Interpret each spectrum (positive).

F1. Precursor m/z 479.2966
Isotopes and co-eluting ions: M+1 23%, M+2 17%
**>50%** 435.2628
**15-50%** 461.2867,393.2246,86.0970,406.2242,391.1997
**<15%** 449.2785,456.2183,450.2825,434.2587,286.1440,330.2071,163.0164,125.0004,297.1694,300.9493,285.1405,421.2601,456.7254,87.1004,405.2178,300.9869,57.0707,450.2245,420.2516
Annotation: Mass differences fit H2O to 461.2867. By mass alone: 86.0970 C5H12N+. RT = 448 s CE 40.

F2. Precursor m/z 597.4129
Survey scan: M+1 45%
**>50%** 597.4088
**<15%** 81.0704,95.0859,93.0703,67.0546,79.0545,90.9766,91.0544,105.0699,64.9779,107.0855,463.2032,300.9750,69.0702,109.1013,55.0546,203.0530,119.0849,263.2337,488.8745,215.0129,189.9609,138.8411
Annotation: By mass alone: 95.0859 C7H11+, 93.0703 C7H9+, 81.0704 C6H9+. Tentative formulas, best first: C35H58NaO6+ (score 0.11, explains 71%). RT = 450 s CE 40.

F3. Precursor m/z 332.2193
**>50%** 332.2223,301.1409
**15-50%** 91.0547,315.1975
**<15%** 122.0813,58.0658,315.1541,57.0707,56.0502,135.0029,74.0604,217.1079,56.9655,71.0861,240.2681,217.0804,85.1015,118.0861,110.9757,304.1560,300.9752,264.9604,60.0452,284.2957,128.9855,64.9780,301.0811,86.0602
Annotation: By mass alone: 122.0813 C4H12NO3+, 91.0547 C7H7+, 58.0658 C3H8N+. The spectrum may be mixed. RT = 449 s CE 40.

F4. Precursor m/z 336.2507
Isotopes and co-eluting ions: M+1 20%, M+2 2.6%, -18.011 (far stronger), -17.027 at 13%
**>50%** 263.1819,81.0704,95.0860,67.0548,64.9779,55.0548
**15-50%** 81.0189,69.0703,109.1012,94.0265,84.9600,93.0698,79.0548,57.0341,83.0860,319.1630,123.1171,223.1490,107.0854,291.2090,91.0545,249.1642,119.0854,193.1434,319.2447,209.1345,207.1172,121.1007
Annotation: Ion formula probably C18H35NNaO3+. This ion alone may not settle the call. RT = 447 s CE 40.

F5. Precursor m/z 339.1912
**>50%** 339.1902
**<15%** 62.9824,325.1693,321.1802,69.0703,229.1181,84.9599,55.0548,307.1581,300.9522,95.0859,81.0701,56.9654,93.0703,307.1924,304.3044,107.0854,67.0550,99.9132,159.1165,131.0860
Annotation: By mass alone: 95.0859 C7H11+, 69.0703 C5H9+, 55.0548 C4H7+. The spectrum may be mixed. RT = 448 s CE 40.

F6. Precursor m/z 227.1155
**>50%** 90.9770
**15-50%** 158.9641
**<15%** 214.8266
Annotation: The ion is C12H16N2NaO+. This ion alone may not settle the call. Some main peaks are unassigned, so the spectrum may be mixed. The spectrum may be mixed. RT = 451 s CE 40.

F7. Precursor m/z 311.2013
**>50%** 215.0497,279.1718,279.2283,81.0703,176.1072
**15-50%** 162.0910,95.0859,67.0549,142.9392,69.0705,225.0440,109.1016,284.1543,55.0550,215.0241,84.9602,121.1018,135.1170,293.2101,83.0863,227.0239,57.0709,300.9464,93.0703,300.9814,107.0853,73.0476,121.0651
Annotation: Ion formula probably C21H27O2+. The call may need more than this one scan. The spectrum may be mixed. RT = 448 s CE 40.

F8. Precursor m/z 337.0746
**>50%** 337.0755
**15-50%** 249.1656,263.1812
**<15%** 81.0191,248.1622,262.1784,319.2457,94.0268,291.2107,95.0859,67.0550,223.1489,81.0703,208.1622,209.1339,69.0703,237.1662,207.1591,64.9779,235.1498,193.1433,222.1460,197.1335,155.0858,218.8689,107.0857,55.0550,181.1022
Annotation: By mass alone: 95.0859 C7H11+, 81.0703 C6H9+, 67.0550 C5H7+. The spectrum may be mixed. RT = 451 s CE 40.

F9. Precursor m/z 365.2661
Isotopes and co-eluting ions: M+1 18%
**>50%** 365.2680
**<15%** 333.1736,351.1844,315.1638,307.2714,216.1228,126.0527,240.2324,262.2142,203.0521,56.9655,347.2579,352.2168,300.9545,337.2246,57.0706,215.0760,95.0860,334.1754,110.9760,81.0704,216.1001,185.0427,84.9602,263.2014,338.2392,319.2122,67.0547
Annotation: Ion formula probably C20H38NaO4+. The call may need more than this one scan. RT = 449 s CE 40.

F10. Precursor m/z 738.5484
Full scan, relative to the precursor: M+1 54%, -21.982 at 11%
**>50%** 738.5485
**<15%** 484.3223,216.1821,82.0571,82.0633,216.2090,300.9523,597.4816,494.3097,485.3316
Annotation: Ion formula probably C40H77NNaO9+. This scan alone may not settle the call. RT = 451 s CE 40.

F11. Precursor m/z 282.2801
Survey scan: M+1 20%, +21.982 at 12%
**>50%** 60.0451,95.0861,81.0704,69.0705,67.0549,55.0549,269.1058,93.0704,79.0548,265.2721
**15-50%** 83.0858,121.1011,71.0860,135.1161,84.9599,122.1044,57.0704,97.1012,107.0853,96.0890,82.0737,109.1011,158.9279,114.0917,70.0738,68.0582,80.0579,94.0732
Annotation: Ion formula probably C18H36NO+. RT = 450 s CE 40.
Structure candidates for C18H35NO [M+H]+, most likely first: 0.30 2-aminooctadeca-4,8-dien-1-ol, CCCCCCCCCC=CCCC=CCC(N)CO; 0.70 none of these

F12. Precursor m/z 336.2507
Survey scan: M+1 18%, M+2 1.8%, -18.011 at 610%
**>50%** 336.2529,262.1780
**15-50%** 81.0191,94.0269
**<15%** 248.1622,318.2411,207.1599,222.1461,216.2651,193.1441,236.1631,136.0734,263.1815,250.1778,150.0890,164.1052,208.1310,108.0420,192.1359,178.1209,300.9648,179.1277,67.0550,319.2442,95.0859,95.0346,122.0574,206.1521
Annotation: Mass differences fit H2O to 318.2411. Ion formula probably C18H35NNaO3+. This ion alone may not settle the call. RT = 448 s CE 40.

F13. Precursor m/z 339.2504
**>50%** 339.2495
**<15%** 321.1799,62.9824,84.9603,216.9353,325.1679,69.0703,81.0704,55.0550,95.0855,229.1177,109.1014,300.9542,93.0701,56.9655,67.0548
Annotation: By mass alone: 81.0704 C6H9+, 69.0703 C5H9+, 55.0550 C4H7+. The spectrum may be mixed. RT = 450 s CE 40.

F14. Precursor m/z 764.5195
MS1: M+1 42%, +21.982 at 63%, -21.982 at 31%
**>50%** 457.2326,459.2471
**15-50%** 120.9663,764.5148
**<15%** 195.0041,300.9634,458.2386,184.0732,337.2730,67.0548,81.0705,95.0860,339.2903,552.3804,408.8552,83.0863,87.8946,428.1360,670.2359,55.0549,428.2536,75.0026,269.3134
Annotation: By mass alone: 95.0860 C7H11+, 81.0705 C6H9+, 67.0548 C5H7+. RT = 448 s CE 40.

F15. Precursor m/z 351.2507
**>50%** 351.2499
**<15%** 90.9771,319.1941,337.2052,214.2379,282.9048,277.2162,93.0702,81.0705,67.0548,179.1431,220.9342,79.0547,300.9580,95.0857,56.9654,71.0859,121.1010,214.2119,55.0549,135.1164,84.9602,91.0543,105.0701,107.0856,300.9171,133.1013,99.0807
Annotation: By mass alone: 93.0702 C7H9+, 81.0705 C6H9+, 67.0548 C5H7+. The spectrum may be mixed. RT = 448 s CE 40.

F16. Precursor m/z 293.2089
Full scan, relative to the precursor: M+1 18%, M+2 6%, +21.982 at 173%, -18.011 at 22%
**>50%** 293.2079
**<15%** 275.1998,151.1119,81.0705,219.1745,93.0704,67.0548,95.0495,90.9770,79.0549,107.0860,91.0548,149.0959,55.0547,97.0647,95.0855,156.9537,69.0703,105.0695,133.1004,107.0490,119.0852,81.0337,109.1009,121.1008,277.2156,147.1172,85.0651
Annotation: Mass differences fit H2O to 275.1998. By mass alone: 93.0704 C7H9+, 81.0705 C6H9+, 67.0548 C5H7+. RT = 450 s CE 40.

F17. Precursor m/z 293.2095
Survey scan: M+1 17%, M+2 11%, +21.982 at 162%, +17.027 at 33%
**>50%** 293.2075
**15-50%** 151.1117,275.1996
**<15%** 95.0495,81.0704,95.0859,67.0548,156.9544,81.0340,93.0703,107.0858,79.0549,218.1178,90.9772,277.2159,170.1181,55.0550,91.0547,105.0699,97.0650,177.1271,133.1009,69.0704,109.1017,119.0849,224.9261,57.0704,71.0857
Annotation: Mass differences fit H2O to 275.1996. By mass alone: 95.0859 C7H11+, 95.0495 C6H7O+, 81.0704 C6H9+. RT = 448 s CE 40.

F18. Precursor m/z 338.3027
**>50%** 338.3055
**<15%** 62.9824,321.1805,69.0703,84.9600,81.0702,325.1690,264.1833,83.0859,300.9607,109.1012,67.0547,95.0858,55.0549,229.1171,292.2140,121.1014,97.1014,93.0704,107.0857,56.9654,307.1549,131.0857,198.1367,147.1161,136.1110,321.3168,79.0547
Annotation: The ion is C19H41NNaO2+. This ion alone may not settle the call. The spectrum may be mixed. RT = 449 s CE 40.

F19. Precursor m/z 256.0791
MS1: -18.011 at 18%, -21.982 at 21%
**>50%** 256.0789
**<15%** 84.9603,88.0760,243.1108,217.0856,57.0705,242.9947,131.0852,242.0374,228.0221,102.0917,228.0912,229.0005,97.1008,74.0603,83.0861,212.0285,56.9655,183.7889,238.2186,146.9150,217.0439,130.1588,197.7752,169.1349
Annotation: By mass alone: 102.0917 C5H12NO+, 88.0760 C4H10NO+, 57.0705 C4H9+. RT = 449 s CE 40.

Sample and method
Sample origin: Triticum aestivum
Instrument: Thermo Q Exactive HF-X Orbitrap
Sample metadata: method: positive polarity, C18; strain: Zhoumai 22; material: grain; extract: 80% methanol; chromatography: Reversed phase; Thermo Hypersil GOLD C18 (100 x 2.1mm, 1.9um); cultivar: ZM22
Study: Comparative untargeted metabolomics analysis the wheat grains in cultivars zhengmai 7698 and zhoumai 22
